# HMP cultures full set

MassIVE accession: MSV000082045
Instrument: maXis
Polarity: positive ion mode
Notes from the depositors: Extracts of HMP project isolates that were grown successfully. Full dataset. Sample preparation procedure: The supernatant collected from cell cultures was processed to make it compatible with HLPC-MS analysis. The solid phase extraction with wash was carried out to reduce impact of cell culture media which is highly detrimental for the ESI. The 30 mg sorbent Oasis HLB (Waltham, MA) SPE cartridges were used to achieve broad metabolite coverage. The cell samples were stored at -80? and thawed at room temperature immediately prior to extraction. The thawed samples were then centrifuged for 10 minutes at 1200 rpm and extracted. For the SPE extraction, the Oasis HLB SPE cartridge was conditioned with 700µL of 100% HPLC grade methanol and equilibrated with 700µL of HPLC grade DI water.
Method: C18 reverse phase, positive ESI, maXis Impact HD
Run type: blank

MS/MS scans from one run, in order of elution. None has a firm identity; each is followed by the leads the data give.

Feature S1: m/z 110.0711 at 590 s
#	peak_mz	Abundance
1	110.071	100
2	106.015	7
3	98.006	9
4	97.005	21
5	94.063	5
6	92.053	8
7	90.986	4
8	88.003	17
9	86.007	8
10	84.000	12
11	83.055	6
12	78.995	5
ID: Ion formula C5H8N3+; adduct and structure open. A better scan would help confirm this.

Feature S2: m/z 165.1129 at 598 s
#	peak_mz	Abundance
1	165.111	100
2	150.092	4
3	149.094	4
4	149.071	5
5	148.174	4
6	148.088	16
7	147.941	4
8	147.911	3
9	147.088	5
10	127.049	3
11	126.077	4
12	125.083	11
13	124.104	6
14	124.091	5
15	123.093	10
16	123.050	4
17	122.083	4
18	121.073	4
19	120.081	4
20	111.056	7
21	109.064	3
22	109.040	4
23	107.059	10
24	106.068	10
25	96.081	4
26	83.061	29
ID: Possibly a dimer of the ion at 83.061. By mass alone: 120.081 C8H10N+, 96.081 C6H10N+, 83.061 C4H7N2+.

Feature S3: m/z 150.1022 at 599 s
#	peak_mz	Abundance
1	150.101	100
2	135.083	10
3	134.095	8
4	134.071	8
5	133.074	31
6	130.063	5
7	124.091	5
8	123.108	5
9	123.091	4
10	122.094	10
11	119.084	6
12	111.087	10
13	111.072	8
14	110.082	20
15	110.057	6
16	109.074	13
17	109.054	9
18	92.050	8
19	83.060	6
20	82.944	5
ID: Tentative composition C8H12N3+.

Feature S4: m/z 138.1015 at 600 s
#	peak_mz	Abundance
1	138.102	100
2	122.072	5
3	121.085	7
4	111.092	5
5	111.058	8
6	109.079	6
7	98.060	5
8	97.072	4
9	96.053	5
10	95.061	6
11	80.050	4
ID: Ion formula C7H12N3+; adduct and structure open. A better scan would help confirm this.
